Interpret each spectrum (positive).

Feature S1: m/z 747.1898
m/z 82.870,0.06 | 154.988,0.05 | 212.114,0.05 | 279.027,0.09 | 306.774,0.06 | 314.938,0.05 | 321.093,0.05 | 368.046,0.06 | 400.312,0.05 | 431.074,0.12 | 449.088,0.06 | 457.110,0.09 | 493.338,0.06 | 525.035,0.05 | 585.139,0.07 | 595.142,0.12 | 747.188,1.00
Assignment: Best ion formula, uncertain: C36H36NaO16+. (p = 0.85). It comes off at 160 s.
Peak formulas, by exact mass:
  279.027 = C14H8NaO5+
  321.093 = C14H18NaO7+
  431.074 = C22H16NaO8+
  449.088 = C24H17O9+
  457.110 = C21H22NaO10+
  595.142 = C28H28NaO13+
  747.188 = C36H36NaO16+ (precursor)

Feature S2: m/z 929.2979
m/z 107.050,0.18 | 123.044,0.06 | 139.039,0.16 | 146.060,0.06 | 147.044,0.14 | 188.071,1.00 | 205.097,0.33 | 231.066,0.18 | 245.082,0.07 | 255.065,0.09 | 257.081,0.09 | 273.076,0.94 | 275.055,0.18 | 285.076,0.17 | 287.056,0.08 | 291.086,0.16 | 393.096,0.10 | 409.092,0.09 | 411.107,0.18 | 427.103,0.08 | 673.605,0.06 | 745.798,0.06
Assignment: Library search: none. No confident formula. Small ions: 139.039 C7H7O3+, 123.044 C7H7O2+, 107.050 C7H7O+. It comes off at 200 s.

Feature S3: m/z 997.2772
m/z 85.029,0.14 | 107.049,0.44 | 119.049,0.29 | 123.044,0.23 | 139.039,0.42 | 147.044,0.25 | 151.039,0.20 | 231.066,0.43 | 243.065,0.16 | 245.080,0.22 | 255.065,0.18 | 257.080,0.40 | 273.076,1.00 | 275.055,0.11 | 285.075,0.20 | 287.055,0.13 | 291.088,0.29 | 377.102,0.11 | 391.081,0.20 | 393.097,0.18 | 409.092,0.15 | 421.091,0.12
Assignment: C51H49O21+; most likely C51H48O21 as [M+H]+. No structure assigned. Likely class: Flavonoids. (p = 0.87). It comes off at 271 s.
Peak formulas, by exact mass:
  85.029 = C4H5O2+
  107.049 = C7H7O+
  119.049 = C8H7O+
  123.044 = C7H7O2+
  139.039 = C7H7O3+
  147.044 = C9H7O2+
  151.039 = C8H7O3+
  231.066 = C13H11O4+
  243.065 = C14H11O4+
  245.080 = C14H13O4+
  255.065 = C15H11O4+
  257.080 = C15H13O4+
  273.076 = C15H13O5+
  275.055 = C14H11O6+
  285.075 = C16H13O5+
  287.055 = C15H11O6+
  291.088 = C15H15O6+
  377.102 = C22H17O6+
  391.081 = C22H15O7+
  393.097 = C22H17O7+
  409.092 = C22H17O8+
  421.091 = C23H17O8+

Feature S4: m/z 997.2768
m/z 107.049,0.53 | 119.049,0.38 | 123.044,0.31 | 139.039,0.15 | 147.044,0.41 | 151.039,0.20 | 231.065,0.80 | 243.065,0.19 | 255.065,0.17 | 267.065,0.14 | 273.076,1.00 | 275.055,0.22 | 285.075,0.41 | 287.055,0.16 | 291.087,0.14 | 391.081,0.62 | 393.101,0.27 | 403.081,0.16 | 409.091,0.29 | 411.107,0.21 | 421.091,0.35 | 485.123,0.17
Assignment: C51H49O21+; most likely C51H48O21 as [M+H]+. No structure assigned. Likely class: Flavonoids. (p = 0.86). It comes off at 213 s.
Peak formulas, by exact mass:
  107.049 = C7H7O+
  119.049 = C8H7O+
  123.044 = C7H7O2+
  139.039 = C7H7O3+
  147.044 = C9H7O2+
  151.039 = C8H7O3+
  231.065 = C13H11O4+
  243.065 = C14H11O4+
  255.065 = C15H11O4+
  267.065 = C16H11O4+
  273.076 = C15H13O5+
  275.055 = C14H11O6+
  285.075 = C16H13O5+
  287.055 = C15H11O6+
  291.087 = C15H15O6+
  391.081 = C22H15O7+
  403.081 = C23H15O7+
  409.091 = C22H17O8+
  411.107 = C22H19O8+
  421.091 = C23H17O8+
  485.123 = C28H21O8+

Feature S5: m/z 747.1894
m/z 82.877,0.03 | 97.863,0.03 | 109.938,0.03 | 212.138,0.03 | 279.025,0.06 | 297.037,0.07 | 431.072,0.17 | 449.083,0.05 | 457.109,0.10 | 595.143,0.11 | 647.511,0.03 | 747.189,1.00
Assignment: C36H36NaO16+; most likely C36H36O16 as [M+Na]+. No structure assigned. It comes off at 126 s.

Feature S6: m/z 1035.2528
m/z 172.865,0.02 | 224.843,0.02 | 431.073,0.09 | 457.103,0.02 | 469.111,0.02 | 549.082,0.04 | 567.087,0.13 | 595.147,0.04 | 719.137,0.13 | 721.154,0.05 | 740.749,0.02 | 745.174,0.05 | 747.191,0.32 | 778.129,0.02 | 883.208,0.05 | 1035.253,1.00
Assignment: C51H48NaO22+; most likely C51H48O22 as [M+Na]+. No structure assigned. Likely class: Flavonoids. (p = 0.84). It comes off at 117 s.
Peak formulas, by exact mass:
  431.073 = C22H16NaO8+
  1035.253 = C51H48NaO22+ (precursor)

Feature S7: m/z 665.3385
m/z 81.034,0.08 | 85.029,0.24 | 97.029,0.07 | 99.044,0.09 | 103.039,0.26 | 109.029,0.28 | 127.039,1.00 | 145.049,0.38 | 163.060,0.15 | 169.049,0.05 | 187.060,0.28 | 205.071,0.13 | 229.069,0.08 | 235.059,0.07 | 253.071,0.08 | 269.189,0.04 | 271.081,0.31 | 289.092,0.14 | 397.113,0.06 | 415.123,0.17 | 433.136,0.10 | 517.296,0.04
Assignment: Best ion formula, uncertain: C31H53O15+. (p = 0.75). It comes off at 285 s.
Peak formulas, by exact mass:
  81.034 = C5H5O+
  85.029 = C4H5O2+
  97.029 = C5H5O2+
  99.044 = C5H7O2+
  103.039 = C4H7O3+
  109.029 = C6H5O2+
  127.039 = C6H7O3+
  145.049 = C6H9O4+
  163.060 = C6H11O5+
  169.049 = C8H9O4+
  187.060 = C8H11O5+
  205.071 = C8H13O6+
  253.071 = C12H13O6+
  271.081 = C12H15O7+
  289.092 = C12H17O8+
  433.136 = C18H25O12+

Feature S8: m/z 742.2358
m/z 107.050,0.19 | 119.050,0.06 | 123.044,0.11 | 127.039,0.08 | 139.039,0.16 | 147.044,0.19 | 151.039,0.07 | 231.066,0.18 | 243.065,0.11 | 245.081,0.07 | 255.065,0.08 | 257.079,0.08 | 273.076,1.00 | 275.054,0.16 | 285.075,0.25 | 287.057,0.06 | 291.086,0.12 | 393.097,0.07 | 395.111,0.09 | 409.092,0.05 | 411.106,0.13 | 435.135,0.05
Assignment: [M+NH4]+ of C36H36O16; a weak lead is OCC1OC(OC2Cc3c(O)cc(O)c(C4c5c(O)cc(O)cc5OC(c5ccc(O)cc5)C4O)c3OC2c2ccc(O)c(O)c2)C(O)C(O)C1O or something close to it. Likely class: Flavonoids. (p = 0.50). It comes off at 124 s.
Peak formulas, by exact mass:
  107.050 = C7H7O+
  119.050 = C8H7O+
  123.044 = C7H7O2+
  127.039 = C6H7O3+
  139.039 = C7H7O3+
  147.044 = C9H7O2+
  151.039 = C8H7O3+
  231.066 = C13H11O4+
  243.065 = C14H11O4+
  245.081 = C14H13O4+
  255.065 = C15H11O4+
  273.076 = C15H13O5+
  285.075 = C16H13O5+
  291.086 = C15H15O6+
  393.097 = C22H17O7+
  409.092 = C22H17O8+
  411.106 = C22H19O8+
  435.135 = C14H27O15+

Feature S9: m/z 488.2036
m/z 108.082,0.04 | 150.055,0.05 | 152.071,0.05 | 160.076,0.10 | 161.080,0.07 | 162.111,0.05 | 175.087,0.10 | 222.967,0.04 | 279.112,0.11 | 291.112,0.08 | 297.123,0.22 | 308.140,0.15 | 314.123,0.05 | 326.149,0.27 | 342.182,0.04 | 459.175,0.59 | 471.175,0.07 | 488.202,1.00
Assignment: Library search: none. No confident formula. Neutral losses: C6H12O6 to 308.140. Small ions: 152.071 C8H10NO2+. It comes off at 115 s.

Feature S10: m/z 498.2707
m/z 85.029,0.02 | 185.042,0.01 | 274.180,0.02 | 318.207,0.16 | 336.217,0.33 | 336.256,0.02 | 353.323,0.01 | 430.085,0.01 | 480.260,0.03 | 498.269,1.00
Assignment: C25H40NO9+; most likely C25H39NO9 as [M+H]+. No structure assigned. (p = 0.89). It comes off at 299 s.
Peak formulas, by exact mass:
  85.029 = C4H5O2+
  274.180 = C17H24NO2+
  318.207 = C19H28NO3+
  336.217 = C19H30NO4+
  480.260 = C25H38NO8+
  498.269 = C25H40NO9+ (precursor)

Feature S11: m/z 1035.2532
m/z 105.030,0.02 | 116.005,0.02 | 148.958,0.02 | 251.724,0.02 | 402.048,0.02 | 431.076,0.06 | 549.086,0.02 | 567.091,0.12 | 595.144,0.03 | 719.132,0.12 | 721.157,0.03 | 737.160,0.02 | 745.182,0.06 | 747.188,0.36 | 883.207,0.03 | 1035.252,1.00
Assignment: C51H48NaO22+; most likely C51H48O22 as [M+Na]+. No structure assigned. Likely class: Flavonoids. (p = 0.84). It comes off at 199 s.
Peak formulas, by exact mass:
  719.132 = C28H31O22+
  737.160 = C41H30NaO12+
  747.188 = C36H36NaO16+
  1035.252 = C51H48NaO22+ (precursor)

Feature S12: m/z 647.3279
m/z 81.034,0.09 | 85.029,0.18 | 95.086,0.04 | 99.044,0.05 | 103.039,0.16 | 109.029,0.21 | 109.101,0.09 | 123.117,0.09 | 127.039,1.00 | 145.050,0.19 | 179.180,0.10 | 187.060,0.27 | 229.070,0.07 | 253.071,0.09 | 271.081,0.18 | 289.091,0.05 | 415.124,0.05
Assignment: Best ion formula, uncertain: C31H51O14+. (p = 0.83). It comes off at 284 s.
Peak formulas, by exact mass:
  81.034 = C5H5O+
  85.029 = C4H5O2+
  95.086 = C7H11+
  99.044 = C5H7O2+
  103.039 = C4H7O3+
  109.029 = C6H5O2+
  109.101 = C8H13+
  123.117 = C9H15+
  127.039 = C6H7O3+
  145.050 = C6H9O4+
  179.180 = C13H23+
  187.060 = C8H11O5+
  229.070 = C10H13O6+
  253.071 = C12H13O6+
  271.081 = C12H15O7+
  289.091 = C12H17O8+
  415.124 = C18H23O11+

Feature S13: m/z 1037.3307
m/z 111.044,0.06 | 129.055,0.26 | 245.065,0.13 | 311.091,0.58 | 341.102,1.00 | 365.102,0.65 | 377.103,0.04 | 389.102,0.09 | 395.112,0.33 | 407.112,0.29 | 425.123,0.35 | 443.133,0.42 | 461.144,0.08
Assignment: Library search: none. No confident formula. Small ions: 129.055 C6H9O3+, 111.044 C6H7O2+. It comes off at 321 s.

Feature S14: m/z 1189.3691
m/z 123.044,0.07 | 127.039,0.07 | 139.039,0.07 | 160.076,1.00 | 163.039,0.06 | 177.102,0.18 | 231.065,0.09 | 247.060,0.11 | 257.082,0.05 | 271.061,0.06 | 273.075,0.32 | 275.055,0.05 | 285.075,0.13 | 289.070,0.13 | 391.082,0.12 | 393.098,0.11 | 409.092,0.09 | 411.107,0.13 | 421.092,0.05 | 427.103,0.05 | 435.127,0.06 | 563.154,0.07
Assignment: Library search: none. No confident formula. Small ions: 139.039 C7H7O3+, 127.039 C6H7O3+, 123.044 C7H7O2+. It comes off at 117 s.

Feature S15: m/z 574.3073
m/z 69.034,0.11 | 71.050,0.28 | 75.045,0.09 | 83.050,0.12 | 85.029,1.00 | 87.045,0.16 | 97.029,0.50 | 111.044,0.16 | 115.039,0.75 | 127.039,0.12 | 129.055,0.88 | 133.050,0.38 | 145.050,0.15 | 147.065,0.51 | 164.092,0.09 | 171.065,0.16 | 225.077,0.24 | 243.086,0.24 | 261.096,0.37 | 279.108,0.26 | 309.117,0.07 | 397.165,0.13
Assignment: C24H48NO14+; most likely C24H44O14 as [M+NH4]+. No structure assigned. (p = 0.79). It comes off at 283 s.
Peak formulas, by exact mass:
  69.034 = C4H5O+
  71.050 = C4H7O+
  75.045 = C3H7O2+
  83.050 = C5H7O+
  85.029 = C4H5O2+
  87.045 = C4H7O2+
  97.029 = C5H5O2+
  111.044 = C6H7O2+
  115.039 = C5H7O3+
  127.039 = C6H7O3+
  129.055 = C6H9O3+
  133.050 = C5H9O4+
  145.050 = C6H9O4+
  147.065 = C6H11O4+
  164.092 = C6H14NO4+
  171.065 = C8H11O4+
  243.086 = C11H15O6+
  261.096 = C11H17O7+
  279.108 = C11H19O8+
  309.117 = C12H21O9+

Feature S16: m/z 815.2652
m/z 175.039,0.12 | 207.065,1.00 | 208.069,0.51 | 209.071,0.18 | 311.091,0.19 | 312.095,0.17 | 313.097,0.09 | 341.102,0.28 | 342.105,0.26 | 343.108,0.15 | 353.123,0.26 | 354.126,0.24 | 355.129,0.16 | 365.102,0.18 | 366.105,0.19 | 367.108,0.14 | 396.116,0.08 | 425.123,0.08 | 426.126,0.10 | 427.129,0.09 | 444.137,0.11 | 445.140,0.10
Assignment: Best ion formula, uncertain: C40H45O18+. What was isolated is the M+2 isotope of that ion. (p = 0.54). It comes off at 340 s.

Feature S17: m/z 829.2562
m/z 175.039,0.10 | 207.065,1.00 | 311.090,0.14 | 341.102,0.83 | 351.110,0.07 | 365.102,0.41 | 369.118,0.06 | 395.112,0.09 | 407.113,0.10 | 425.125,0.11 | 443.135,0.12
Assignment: Best ion formula, uncertain: C40H45O19+. (p = 0.87). It comes off at 318 s.
Peak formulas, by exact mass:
  175.039 = C10H7O3+
  207.065 = C11H11O4+
  341.102 = C19H17O6+
  365.102 = C21H17O6+
  369.118 = C17H21O9+
  395.112 = C22H19O7+
  407.113 = C23H19O7+
  443.135 = C23H23O9+

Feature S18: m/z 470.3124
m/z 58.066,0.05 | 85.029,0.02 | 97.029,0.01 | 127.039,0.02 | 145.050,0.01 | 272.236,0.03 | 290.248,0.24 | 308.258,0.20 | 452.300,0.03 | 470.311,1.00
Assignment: C25H44NO7+; most likely C25H43NO7 as [M+H]+. No structure assigned. (p = 0.74). It comes off at 316 s.
Peak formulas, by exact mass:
  58.066 = C3H8N+
  85.029 = C4H5O2+
  97.029 = C5H5O2+
  127.039 = C6H7O3+
  145.050 = C6H9O4+
  272.236 = C19H30N+
  290.248 = C19H32NO+
  308.258 = C19H34NO2+
  452.300 = C25H42NO6+
  470.311 = C25H44NO7+ (precursor)

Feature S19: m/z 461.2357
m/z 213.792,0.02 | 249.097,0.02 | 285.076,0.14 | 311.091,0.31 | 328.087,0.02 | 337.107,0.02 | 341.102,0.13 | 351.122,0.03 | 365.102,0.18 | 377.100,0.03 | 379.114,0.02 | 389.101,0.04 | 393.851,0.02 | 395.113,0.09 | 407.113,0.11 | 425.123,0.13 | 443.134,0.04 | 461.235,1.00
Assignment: The ion is C20H38NaO10+. This ion alone may not settle the call. It comes off at 343 s.

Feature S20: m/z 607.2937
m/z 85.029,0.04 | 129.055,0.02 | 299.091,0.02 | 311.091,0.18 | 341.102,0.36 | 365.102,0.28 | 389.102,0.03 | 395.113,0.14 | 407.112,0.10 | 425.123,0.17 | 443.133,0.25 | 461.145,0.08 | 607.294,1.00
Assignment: The ion is C26H48NaO14+. This ion alone may not settle the call. It comes off at 324 s.

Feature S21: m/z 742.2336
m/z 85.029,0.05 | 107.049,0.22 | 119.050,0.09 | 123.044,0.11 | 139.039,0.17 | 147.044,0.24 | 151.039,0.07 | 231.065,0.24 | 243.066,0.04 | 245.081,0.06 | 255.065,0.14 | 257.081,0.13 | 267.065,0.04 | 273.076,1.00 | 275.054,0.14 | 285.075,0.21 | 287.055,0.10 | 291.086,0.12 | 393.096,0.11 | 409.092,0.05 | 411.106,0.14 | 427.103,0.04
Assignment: [M+NH4]+ of C36H36O16; a weak lead is OCC1OC(OC2Cc3c(O)cc(O)c(C4c5c(O)cc(O)cc5OC(c5ccc(O)cc5)C4O)c3OC2c2ccc(O)c(O)c2)C(O)C(O)C1O or something close to it. Likely class: Flavonoids. (p = 0.50). It comes off at 219 s.
Peak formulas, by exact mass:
  85.029 = C4H5O2+
  107.049 = C7H7O+
  119.050 = C8H7O+
  123.044 = C7H7O2+
  139.039 = C7H7O3+
  147.044 = C9H7O2+
  151.039 = C8H7O3+
  231.065 = C13H11O4+
  243.066 = C14H11O4+
  245.081 = C14H13O4+
  255.065 = C15H11O4+
  257.081 = C15H13O4+
  267.065 = C16H11O4+
  273.076 = C15H13O5+
  275.054 = C14H11O6+
  285.075 = C16H13O5+
  287.055 = C15H11O6+
  291.086 = C15H15O6+
  393.096 = C22H17O7+
  409.092 = C22H17O8+
  411.106 = C22H19O8+
  427.103 = C22H19O9+

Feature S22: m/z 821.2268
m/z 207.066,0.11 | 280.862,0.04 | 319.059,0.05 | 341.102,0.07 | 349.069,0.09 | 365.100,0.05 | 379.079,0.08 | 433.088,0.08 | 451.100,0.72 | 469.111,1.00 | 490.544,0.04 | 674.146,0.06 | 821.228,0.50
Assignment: Best ion formula, uncertain: C39H42NaO18+. (p = 0.88). It comes off at 335 s.
Peak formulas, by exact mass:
  207.066 = C11H11O4+
  341.102 = C19H17O6+
  349.069 = C18H14NaO6+
  365.100 = C19H18NaO6+
  379.079 = C19H16NaO7+
  451.100 = C22H20NaO9+
  469.111 = C22H22NaO10+
  821.228 = C39H42NaO18+ (precursor)

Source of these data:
Organism: Anthurium andraeanum
Mass spectrometer: Orbitrap Fusion
Study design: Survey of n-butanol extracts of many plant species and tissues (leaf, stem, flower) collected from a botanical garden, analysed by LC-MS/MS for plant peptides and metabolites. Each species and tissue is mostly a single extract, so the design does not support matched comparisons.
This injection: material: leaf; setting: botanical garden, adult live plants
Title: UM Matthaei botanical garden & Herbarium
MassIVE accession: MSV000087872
